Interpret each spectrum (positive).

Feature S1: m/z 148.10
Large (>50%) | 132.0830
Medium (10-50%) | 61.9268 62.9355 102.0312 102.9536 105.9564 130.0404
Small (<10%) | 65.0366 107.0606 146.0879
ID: Reads as inorganic or metal-containing ion. A better scan would help confirm this. Confidence 0.78. Retention time: 18.7 min.

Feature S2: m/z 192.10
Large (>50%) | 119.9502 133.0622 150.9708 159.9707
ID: Reads as inorganic or metal-containing ion. A better scan would help confirm this. Confidence 0.78. Retention time: 18.7 min.

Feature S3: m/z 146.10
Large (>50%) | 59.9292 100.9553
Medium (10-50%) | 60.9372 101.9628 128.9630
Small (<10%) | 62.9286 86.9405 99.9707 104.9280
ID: Reads as inorganic or metal-containing ion. Confidence 0.80. Retention time: 18.7 min.

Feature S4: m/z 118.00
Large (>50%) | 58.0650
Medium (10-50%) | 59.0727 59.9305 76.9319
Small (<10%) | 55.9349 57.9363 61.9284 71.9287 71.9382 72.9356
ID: Reads as inorganic or metal-containing ion. A better scan would help confirm this. Confidence 0.78. Retention time: 18.7 min.

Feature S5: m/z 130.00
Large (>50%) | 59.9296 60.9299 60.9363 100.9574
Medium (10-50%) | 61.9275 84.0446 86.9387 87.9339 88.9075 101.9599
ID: Reads as inorganic or metal-containing ion. Confidence 0.80. Retention time: 18.7 min.

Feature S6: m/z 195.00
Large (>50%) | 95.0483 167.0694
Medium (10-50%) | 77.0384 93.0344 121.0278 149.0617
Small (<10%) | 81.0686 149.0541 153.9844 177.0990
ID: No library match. Formula: undetermined. Retention time: 18.7 min.

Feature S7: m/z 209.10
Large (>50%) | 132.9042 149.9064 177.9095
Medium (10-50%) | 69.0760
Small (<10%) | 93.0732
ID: Reads as inorganic or metal-containing ion. A better scan would help confirm this. Confidence 0.78. Retention time: 18.7 min.

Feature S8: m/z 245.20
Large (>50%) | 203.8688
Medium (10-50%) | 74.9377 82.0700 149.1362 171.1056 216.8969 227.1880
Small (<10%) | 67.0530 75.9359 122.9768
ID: Reads as inorganic or metal-containing ion. A better scan would help confirm this. Confidence 0.78. Retention time: 18.7 min.

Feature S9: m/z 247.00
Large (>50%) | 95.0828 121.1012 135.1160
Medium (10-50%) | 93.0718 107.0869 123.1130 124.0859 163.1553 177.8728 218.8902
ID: Reads as inorganic or metal-containing ion. A better scan would help confirm this. Confidence 0.78. Retention time: 18.7 min.

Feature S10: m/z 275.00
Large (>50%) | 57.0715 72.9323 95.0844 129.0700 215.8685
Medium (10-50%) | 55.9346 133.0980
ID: Reads as inorganic or metal-containing ion. A better scan would help confirm this. Confidence 0.78. Retention time: 18.7 min.

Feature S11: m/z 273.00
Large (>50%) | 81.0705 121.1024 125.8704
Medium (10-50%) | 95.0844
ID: Reads as inorganic or metal-containing ion. A better scan would help confirm this. Confidence 0.78. Retention time: 18.7 min.

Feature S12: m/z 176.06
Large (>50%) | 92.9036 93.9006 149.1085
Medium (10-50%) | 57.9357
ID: Reads as inorganic or metal-containing ion. A better scan would help confirm this. Confidence 0.78. Retention time: 18.7 min.

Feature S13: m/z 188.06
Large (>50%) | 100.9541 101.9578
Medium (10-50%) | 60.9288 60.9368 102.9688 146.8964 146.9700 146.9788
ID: Reads as inorganic or metal-containing ion. Confidence 0.80. Retention time: 18.7 min.

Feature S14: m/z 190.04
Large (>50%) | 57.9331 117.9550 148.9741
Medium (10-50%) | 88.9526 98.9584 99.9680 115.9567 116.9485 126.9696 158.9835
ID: Reads as inorganic or metal-containing ion. A better scan would help confirm this. Confidence 0.78. Retention time: 18.7 min.

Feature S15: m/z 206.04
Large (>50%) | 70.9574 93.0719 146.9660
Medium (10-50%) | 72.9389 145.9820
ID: Reads as inorganic or metal-containing ion. A better scan would help confirm this. Confidence 0.78. Retention time: 18.7 min.

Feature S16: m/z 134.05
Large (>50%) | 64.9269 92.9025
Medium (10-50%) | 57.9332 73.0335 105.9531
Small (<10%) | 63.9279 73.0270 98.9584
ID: Reads as inorganic or metal-containing ion. Confidence 0.80. Retention time: 18.7 min.

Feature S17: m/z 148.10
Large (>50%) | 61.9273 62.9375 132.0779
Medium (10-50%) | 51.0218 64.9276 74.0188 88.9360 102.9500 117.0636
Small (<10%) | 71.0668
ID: Reads as inorganic or metal-containing ion. A better scan would help confirm this. Confidence 0.78. Retention time: 18.7 min.

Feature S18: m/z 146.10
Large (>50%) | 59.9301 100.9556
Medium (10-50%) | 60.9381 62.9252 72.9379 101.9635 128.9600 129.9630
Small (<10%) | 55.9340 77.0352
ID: Reads as inorganic or metal-containing ion. Confidence 0.80. Retention time: 18.8 min.

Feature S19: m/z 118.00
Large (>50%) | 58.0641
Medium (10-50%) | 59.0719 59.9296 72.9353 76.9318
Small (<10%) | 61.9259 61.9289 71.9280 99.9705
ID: Reads as inorganic or metal-containing ion. A better scan would help confirm this. Confidence 0.78. Retention time: 18.8 min.

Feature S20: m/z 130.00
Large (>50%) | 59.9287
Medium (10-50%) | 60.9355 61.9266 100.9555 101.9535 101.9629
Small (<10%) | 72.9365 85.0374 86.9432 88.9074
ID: Reads as inorganic or metal-containing ion. Confidence 0.80. Retention time: 18.8 min.

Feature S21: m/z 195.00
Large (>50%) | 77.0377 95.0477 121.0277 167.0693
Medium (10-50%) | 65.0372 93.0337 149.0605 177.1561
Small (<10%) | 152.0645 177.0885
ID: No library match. Formula: undetermined. Retention time: 18.8 min.

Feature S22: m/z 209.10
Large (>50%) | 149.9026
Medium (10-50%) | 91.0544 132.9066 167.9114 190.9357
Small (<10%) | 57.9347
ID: Reads as inorganic or metal-containing ion. A better scan would help confirm this. Confidence 0.78. Retention time: 18.8 min.

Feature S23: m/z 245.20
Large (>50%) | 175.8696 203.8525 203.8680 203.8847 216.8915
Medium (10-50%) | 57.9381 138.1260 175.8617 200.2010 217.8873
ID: Reads as inorganic or metal-containing ion. A better scan would help confirm this. Confidence 0.78. Retention time: 18.8 min.

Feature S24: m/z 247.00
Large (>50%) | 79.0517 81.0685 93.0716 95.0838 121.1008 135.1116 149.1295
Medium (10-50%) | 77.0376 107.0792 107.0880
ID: Reads as inorganic or metal-containing ion. A better scan would help confirm this. Confidence 0.78. Retention time: 18.8 min.

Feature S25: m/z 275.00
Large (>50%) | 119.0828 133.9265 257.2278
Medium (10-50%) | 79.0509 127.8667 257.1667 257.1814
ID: Reads as inorganic or metal-containing ion. A better scan would help confirm this. Confidence 0.78. Retention time: 18.8 min.

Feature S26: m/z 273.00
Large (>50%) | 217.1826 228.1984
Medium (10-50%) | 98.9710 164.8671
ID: Reads as inorganic or metal-containing ion. A better scan would help confirm this. Confidence 0.78. Retention time: 18.8 min.

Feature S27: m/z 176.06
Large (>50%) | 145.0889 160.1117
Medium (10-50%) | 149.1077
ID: Reads as inorganic or metal-containing ion. A better scan would help confirm this. Confidence 0.78. Retention time: 18.8 min.

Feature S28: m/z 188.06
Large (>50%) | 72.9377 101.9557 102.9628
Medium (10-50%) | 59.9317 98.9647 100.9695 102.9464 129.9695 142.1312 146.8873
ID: Reads as inorganic or metal-containing ion. A better scan would help confirm this. Confidence 0.78. Retention time: 18.8 min.

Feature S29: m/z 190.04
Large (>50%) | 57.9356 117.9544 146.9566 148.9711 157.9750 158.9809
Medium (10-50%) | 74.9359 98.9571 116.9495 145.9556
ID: Reads as inorganic or metal-containing ion. Confidence 0.80. Retention time: 18.8 min.

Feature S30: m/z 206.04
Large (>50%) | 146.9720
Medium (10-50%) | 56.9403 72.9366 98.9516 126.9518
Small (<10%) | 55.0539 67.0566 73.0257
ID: Reads as inorganic or metal-containing ion. A better scan would help confirm this. Confidence 0.78. Retention time: 18.8 min.

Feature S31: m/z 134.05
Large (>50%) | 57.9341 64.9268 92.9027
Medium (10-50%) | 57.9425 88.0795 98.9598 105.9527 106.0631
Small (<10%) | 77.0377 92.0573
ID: Reads as inorganic or metal-containing ion. Confidence 0.80. Retention time: 18.8 min.

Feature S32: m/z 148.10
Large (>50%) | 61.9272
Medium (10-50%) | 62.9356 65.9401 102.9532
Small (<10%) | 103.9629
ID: Reads as inorganic or metal-containing ion. A better scan would help confirm this. Confidence 0.78. Retention time: 18.8 min.

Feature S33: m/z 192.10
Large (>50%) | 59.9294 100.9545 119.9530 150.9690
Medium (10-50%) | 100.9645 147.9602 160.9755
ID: Reads as inorganic or metal-containing ion. A better scan would help confirm this. Confidence 0.78. Retention time: 18.8 min.

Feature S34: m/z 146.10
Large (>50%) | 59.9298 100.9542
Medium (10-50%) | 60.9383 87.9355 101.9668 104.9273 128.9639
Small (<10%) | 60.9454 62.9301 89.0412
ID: Reads as inorganic or metal-containing ion. Confidence 0.80. Retention time: 18.8 min.

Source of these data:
Sample origin: Mus musculus
MS platform: ABI Sciex 5600 TripleTOF
Sample: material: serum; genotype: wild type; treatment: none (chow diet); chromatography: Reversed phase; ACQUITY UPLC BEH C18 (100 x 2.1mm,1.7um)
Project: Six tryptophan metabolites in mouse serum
